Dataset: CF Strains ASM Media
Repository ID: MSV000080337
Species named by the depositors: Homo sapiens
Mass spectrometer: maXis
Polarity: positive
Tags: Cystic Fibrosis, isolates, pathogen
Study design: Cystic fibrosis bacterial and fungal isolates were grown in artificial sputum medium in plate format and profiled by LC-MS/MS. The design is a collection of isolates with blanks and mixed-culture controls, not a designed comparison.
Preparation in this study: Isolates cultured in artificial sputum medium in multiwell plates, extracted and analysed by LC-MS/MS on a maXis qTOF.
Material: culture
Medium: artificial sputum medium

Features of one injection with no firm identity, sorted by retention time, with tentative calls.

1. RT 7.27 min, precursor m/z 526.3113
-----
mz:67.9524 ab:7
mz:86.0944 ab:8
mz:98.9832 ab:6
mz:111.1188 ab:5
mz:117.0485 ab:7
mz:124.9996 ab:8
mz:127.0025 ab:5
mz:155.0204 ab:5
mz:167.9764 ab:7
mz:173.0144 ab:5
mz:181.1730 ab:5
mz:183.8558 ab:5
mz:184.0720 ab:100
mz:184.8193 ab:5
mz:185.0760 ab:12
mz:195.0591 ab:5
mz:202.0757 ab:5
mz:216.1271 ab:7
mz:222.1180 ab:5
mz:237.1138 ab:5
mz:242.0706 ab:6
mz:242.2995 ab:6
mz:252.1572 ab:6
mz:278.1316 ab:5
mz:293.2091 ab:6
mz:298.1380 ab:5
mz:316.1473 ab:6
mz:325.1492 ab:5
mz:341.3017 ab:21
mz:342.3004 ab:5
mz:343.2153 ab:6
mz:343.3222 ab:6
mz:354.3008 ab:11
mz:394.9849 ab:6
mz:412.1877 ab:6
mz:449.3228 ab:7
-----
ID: Tentatively the lipid LPS 18:0 (C24H48NO9P, [M+H]+). This scan alone may not settle the call. Confidence 0.72.
Peak assignments: 354.3008: C21H40NO3+; 343.3222: C21H43O3+; 342.3004: C20H40NO3+; 237.1138: C13H17O4+; 184.0720: C5H15NO4P+; 127.0025: C5H3O4+; 124.9996: C2H6O4P+; 98.9832: H4O4P+

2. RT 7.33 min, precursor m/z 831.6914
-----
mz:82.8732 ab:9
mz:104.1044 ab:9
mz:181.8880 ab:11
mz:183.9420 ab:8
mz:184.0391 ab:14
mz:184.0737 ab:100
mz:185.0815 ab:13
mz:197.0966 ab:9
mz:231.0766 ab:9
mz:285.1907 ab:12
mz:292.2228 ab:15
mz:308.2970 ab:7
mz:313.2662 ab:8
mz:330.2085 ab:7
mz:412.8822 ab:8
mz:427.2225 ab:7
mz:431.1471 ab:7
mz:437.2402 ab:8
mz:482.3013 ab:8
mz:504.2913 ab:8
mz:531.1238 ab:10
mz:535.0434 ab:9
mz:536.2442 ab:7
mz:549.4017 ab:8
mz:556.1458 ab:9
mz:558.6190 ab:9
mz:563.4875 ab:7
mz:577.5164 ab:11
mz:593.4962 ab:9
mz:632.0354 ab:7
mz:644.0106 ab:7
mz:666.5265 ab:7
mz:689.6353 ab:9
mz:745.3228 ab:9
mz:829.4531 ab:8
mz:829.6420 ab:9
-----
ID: Tentative composition C47H96N2O7P+. This scan alone may not settle the call. Confidence 0.74.
Peak assignments: 549.4017: C28H58N2O6P+; 330.2085: C20H28NO3+; 308.2970: C20H38NO+; 197.0966: C14H13O+; 185.0815: C9H13O4+; 184.0737: C5H15NO4P+; 184.0391: C11H6NO2+

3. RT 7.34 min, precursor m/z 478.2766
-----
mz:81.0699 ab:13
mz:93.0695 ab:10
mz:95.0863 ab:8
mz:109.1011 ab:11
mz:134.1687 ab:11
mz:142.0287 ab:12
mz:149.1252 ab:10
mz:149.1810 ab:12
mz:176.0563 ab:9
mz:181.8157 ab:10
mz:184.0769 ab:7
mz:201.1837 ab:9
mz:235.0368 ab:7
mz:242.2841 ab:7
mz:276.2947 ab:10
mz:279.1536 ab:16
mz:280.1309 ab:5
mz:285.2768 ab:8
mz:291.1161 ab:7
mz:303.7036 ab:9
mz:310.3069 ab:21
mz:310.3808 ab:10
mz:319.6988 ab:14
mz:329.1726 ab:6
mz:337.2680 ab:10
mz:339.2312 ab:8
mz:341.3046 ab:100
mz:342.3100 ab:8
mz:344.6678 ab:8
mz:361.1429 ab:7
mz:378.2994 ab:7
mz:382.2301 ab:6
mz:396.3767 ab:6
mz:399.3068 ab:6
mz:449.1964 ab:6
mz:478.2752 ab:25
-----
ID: Tentative composition C26H40NO7+. The call may need more than this one scan.

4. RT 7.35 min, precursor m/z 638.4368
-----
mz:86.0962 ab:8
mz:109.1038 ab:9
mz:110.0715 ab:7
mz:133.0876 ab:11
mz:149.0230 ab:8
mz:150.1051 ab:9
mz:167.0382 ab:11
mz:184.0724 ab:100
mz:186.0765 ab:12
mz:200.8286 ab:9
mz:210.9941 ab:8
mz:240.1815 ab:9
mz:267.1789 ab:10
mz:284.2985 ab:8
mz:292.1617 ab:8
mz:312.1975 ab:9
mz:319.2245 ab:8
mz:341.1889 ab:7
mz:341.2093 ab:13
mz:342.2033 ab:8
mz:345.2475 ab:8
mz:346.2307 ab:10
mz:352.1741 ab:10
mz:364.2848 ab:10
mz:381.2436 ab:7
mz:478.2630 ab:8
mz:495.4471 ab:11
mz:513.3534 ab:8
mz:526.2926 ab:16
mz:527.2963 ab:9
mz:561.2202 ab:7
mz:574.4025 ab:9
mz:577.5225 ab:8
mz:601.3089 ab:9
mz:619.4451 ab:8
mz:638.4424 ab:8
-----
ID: Tentatively the lipid PS O-26:0 (C32H64NO9P, [M+H]+). This scan alone may not settle the call. Confidence 0.63.
Peak assignments: 638.4424: C32H65NO9P+ precursor; 513.3534: C25H54O8P+; 342.2033: C14H33NO6P+; 319.2245: C20H31O3+; 312.1975: C20H26NO2+; 267.1789: C12H27O6+; 184.0724: C5H15NO4P+; 149.0230: C8H5O3+; 86.0962: C5H12N+

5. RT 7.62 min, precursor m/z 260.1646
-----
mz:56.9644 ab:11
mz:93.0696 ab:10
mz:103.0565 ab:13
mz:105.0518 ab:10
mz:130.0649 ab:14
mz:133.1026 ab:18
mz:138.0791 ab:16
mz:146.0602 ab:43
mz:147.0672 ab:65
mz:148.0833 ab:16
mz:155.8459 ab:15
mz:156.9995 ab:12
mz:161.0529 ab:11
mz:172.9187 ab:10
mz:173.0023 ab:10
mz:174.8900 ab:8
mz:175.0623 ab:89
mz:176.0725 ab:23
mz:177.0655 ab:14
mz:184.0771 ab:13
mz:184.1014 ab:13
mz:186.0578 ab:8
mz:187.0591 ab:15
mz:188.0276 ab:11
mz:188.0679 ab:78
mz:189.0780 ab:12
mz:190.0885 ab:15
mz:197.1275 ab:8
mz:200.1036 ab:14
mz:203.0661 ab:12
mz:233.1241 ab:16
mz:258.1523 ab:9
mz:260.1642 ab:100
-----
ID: Likely formula C16H21NO2 ([M+H]+, ion C16H22NO2+).

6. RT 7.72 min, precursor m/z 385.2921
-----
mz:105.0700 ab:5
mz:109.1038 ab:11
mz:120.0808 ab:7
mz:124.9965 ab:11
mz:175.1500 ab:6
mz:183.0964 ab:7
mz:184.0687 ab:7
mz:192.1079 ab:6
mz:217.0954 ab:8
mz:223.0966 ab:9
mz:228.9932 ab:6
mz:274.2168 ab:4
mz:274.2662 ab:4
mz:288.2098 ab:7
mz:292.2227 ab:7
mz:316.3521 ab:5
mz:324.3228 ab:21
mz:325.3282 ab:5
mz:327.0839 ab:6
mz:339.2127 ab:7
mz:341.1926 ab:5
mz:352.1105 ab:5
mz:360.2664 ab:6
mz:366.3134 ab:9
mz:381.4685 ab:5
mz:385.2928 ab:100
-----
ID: Low-mass fragments fit 120.0808 C8H10N+, 105.0700 C8H9+. Often a marker: 120.0808 (phenylalanine immonium); isomers are possible.

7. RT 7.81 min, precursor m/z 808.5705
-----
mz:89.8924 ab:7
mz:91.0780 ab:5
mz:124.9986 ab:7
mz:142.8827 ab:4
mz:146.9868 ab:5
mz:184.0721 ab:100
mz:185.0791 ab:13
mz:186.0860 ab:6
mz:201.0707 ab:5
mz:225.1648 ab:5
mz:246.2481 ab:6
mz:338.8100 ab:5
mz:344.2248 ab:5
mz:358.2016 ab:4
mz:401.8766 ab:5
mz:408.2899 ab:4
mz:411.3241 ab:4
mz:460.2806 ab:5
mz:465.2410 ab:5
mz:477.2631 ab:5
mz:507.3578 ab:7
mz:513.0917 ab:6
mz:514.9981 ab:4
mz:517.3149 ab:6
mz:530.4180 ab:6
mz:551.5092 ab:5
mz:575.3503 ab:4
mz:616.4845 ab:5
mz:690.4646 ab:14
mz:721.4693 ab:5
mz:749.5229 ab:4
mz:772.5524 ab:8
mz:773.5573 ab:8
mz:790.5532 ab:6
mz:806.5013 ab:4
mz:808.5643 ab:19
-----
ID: Likely formula C42H82NO11P ([M+H]+, ion C42H83NO11P+). Likely class: Glycerophospholipids. Confidence 0.82.
Ranked candidates: CCCCCCCCCCCCCCCC(=O)OCC(COP(=O)([O-])OCC[N+](C)(C)C)OC(=O)CCCCCCCC1OOC(CCCCCCCC)O1 as [M+H]+ 0.40; CCCCCCCCCCCCCCCC(=O)OCC(COP(=O)(O)OCC[N+](C)(C)C)OC(=O)CCCCCCCC1OOOC1CCCCCCCC as [M]+ 0.06; something else 0.54
Peak assignments: 808.5643: C42H83NO11P+ precursor; 790.5532: C42H81NO10P+ (loss of H2O); 772.5524: C42H79NO9P+ (loss of 2 H2O); 721.4693: C37H70O11P+ (loss of C5H13N); 517.3149: C23H50O10P+; 477.2631: C23H42O8P+; 460.2806: C23H43NO6P+; 344.2248: C21H30NO3+; 225.1648: C17H21+; 201.0707: C16H9+; 184.0721: C5H15NO4P+; 124.9986: C2H6O4P+

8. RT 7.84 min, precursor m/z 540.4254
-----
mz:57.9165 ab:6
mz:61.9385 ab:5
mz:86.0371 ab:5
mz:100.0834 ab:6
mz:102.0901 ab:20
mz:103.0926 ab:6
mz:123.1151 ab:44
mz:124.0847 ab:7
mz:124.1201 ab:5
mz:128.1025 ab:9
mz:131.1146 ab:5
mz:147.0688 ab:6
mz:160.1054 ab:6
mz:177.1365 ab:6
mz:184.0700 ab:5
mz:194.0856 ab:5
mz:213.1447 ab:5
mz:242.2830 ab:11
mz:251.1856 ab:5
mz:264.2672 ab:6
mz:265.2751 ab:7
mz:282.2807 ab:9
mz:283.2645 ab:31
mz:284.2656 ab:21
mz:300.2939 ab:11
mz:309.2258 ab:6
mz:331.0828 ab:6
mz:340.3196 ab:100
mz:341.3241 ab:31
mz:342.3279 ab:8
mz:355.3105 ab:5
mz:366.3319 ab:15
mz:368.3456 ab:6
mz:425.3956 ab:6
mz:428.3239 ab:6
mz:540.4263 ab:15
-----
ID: Likely formula C31H57NO6 ([M+H]+, ion C31H58NO6+). Likely class: Fatty Acyls. Confidence 0.75.
Ranked candidates for C31H57NO6 [M+H]+: CCCCCCCCCCCCCCCC(=O)OCCN1C(C)(C)CC(OC(=O)CCC(=O)O)CC1(C)C (in silico) 0.23; something else 0.77
Peak assignments: 540.4263: C31H58NO6+ precursor; 425.3956: C27H53O3+; 340.3196: C21H42NO2+; 309.2258: C15H33O6+; 283.2645: C18H35O2+; 282.2807: C18H36NO+; 264.2672: C18H34N+; 251.1856: C12H27O5+; 242.2830: C16H36N+; 102.0901: C5H12NO+

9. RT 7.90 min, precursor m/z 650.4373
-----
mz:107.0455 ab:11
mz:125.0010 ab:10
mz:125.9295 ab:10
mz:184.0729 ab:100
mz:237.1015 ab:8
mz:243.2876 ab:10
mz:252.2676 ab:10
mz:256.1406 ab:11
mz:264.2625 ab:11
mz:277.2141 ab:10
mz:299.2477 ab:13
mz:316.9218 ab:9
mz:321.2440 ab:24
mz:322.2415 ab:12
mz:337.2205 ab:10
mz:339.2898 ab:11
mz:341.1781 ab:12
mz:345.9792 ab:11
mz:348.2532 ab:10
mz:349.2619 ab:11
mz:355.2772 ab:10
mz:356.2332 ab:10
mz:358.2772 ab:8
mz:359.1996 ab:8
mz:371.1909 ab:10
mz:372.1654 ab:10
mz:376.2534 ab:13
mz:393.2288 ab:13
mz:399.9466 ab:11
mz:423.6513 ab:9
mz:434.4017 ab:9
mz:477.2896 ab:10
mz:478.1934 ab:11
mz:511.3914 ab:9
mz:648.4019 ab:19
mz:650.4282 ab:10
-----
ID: Tentatively the lipid PC 25:1;O (C33H64NO9P, [M+H]+). Confidence 0.58.
Peak assignments: 511.3914: C30H56O4P+; 434.4017: C28H52NO2+; 359.1996: C18H32O5P+; 356.2332: C19H35NO3P+; 348.2532: C21H34NO3+; 339.2898: C21H39O3+; 321.2440: C20H33O3+; 277.2141: C18H29O2+; 252.2676: C17H34N+; 184.0729: C5H15NO4P+; 125.0010: C2H6O4P+

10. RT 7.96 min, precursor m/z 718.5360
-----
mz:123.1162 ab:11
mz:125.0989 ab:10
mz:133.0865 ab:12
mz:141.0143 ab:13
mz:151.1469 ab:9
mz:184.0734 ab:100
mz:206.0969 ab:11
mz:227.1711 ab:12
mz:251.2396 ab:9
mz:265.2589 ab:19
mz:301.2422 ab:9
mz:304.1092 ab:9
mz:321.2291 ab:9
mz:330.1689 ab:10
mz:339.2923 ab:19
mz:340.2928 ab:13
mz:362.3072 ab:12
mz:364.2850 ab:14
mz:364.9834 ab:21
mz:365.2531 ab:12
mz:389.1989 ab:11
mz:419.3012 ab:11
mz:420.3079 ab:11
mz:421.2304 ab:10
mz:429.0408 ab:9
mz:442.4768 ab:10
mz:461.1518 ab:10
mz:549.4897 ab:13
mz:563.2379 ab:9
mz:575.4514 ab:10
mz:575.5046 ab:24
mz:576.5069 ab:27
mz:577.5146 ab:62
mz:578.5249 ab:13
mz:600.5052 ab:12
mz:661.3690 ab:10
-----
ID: Tentative composition C39H77NO8P+. Likely class: Glycerophospholipids. Confidence 0.83.
Peak assignments: 578.5249: C33H73NO4P+; 576.5069: C33H71NO4P+; 575.5046: C37H67O4+; 549.4897: C35H65O4+; 364.2850: C22H38NO3+; 362.3072: C23H40NO2+; 304.1092: C16H19NO3P+; 206.0969: C15H12N+; 184.0734: C5H15NO4P+; 151.1469: C11H19+; 123.1162: C9H15+

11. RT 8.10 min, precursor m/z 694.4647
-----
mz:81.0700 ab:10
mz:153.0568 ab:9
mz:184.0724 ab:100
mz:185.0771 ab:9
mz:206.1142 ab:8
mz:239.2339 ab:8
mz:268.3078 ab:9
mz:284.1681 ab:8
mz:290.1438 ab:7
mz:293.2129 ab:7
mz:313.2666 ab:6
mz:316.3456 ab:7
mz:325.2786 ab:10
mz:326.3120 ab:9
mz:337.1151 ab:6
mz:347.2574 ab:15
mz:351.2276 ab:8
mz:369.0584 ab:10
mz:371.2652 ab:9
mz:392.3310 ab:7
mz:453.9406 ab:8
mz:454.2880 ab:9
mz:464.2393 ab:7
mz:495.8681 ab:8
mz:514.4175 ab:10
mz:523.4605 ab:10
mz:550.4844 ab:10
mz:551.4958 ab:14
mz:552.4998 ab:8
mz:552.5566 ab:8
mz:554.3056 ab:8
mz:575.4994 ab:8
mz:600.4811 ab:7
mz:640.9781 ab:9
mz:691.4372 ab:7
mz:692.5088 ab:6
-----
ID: Tentatively the lipid PS 29:0 (C35H68NO10P, [M+H]+). Confidence 0.58.
Peak assignments: 600.4811: C34H66NO7+ (loss of CH3O3P); 554.3056: C25H49NO10P+; 552.4998: C34H66NO4+; 550.4844: C34H64NO4+; 464.2393: C21H39NO8P+; 392.3310: C21H47NO3P+; 351.2276: C17H36O5P+; 347.2574: C22H35O3+; 293.2129: C18H29O3+; 184.0724: C5H15NO4P+; 81.0700: C6H9+

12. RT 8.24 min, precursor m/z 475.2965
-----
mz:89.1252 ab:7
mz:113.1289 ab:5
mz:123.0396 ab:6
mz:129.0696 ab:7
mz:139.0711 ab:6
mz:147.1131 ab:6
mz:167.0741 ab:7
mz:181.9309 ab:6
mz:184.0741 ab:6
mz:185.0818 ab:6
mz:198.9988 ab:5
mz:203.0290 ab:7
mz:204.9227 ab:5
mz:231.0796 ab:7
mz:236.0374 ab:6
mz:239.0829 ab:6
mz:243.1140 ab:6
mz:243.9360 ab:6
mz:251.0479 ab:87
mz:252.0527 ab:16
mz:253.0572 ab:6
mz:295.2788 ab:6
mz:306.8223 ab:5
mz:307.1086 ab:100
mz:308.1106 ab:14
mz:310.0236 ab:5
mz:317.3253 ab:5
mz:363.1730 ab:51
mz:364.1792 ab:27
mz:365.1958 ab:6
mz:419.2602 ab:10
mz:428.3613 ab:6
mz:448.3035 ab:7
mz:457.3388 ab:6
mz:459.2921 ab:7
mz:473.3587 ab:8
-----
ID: [M+H]+ of C28H43O4P; best candidate, uncertain: bis(2,4-ditert-butylphenyl) hydrogen phosphate, CC(C)(C)c1ccc(OP(=O)(O)Oc2ccc(C(C)(C)C)cc2C(C)(C)C)c(C(C)(C)C)c1. Likely class: Organic phosphoric acids and derivatives. Confidence 0.65.
Ranked candidates for C28H43O4P [M+H]+: bis(2,4-ditert-butylphenyl) hydrogen phosphate, CC(C)(C)c1ccc(OP(=O)(O)Oc2ccc(C(C)(C)C)cc2C(C)(C)C)c(C(C)(C)C)c1 0.65; something else 0.35
Peak assignments: 363.1730: C20H28O4P+; 307.1086: C16H20O4P+; 243.1140: C12H20O3P+; 239.0829: C12H16O3P+; 129.0696: C10H9+

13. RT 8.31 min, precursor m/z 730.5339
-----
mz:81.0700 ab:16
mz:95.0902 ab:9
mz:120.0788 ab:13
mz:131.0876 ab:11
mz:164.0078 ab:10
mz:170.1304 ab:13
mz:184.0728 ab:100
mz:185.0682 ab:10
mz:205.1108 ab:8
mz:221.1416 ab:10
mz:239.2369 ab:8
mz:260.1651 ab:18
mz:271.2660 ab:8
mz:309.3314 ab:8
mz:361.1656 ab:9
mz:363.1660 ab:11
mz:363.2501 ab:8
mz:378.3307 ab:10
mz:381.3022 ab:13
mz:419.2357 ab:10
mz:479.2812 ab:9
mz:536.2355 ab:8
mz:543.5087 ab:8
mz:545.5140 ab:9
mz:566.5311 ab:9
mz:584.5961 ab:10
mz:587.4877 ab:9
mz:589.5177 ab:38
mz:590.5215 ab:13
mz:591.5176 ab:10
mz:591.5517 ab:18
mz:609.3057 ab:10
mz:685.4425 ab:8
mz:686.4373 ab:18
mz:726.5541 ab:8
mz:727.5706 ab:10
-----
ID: Tentative composition C40H77NO8P+. Confidence 0.58.
Peak assignments: 589.5177: C38H69O4+; 566.5311: C39H68NO+; 545.5140: C33H69O5+; 381.3022: C23H41O4+; 363.2501: C22H35O4+; 260.1651: C16H22NO2+; 239.2369: C16H31O+; 184.0728: C5H15NO4P+; 81.0700: C6H9+

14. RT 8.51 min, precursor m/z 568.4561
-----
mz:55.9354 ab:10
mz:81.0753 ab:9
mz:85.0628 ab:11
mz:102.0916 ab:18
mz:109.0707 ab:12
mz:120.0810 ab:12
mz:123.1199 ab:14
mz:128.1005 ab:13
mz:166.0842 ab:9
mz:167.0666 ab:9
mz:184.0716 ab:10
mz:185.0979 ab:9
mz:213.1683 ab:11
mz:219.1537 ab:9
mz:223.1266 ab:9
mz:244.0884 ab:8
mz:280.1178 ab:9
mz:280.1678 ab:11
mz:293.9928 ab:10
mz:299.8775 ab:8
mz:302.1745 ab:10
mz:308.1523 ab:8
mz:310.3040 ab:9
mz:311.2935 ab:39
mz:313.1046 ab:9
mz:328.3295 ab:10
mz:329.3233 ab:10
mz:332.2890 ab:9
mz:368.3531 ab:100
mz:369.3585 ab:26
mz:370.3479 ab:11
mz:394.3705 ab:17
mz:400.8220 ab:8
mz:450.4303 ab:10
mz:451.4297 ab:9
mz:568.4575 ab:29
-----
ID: Likely formula C33H61NO6 ([M+H]+, ion C33H62NO6+). This scan alone may not settle the call. Confidence 0.79.
Ranked candidates for C33H61NO6 [M+H]+: CCCCCCCCCCCCCCCCCC(=O)OCCN1C(C)(C)CC(OC(=O)CCC(=O)O)CC1(C)C (in silico) 0.15; something else 0.85
Peak assignments: 568.4575: C33H62NO6+ precursor; 450.4303: C29H56NO2+; 394.3705: C25H48NO2+; 368.3531: C23H46NO2+; 311.2935: C20H39O2+; 302.1745: C18H24NO3+; 280.1678: C19H22NO+; 120.0810: C8H10N+; 102.0916: C5H12NO+

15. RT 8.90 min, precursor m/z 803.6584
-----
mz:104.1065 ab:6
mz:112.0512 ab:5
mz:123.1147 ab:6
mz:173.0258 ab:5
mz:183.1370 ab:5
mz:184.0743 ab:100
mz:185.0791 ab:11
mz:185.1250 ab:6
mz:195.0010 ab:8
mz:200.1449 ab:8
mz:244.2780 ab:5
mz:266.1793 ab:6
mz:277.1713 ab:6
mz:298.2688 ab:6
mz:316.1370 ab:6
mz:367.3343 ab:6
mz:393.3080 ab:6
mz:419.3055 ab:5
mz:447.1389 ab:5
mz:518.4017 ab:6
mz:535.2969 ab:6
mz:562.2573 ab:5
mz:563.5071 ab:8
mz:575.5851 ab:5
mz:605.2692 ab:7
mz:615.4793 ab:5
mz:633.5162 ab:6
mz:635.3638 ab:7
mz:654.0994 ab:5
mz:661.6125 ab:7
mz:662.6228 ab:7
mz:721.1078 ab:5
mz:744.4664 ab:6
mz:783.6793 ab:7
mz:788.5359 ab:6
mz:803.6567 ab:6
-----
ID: Tentative composition C45H92N2O7P+. This scan alone may not settle the call. Confidence 0.78.
Peak assignments: 803.6567: C45H92N2O7P+ precursor; 662.6228: C39H85NO4P+; 615.4793: C35H68O6P+; 575.5851: C38H75N2O+; 563.5071: C36H67O4+; 200.1449: C14H18N+; 183.1370: C11H19O2+; 104.1065: C5H14NO+

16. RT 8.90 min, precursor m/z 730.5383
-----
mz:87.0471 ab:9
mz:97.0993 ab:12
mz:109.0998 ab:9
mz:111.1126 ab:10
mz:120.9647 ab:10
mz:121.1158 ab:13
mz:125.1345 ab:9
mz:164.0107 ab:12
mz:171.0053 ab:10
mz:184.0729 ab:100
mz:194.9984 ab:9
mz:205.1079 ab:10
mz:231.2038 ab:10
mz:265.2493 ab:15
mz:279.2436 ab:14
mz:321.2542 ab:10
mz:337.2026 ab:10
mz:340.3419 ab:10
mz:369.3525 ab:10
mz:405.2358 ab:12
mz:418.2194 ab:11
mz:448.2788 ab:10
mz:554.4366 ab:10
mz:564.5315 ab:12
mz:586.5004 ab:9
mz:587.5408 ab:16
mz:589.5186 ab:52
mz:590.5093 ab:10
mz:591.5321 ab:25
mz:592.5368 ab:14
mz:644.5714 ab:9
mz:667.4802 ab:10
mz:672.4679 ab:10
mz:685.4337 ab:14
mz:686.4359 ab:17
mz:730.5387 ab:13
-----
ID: Tentative composition C40H77NO8P+. Likely class: Glycerophospholipids. Confidence 0.75.
Peak assignments: 730.5387: C40H77NO8P+ precursor; 591.5321: C38H71O4+; 589.5186: C38H69O4+; 587.5408: C39H71O3+; 554.4366: C32H61NO4P+; 448.2788: C22H43NO6P+; 369.3525: C27H45+; 337.2026: C19H29O5+; 321.2542: C17H38O3P+; 205.1079: C9H17O5+; 184.0729: C5H15NO4P+; 171.0053: C3H8O6P+; 164.0107: C4H7NO4P+
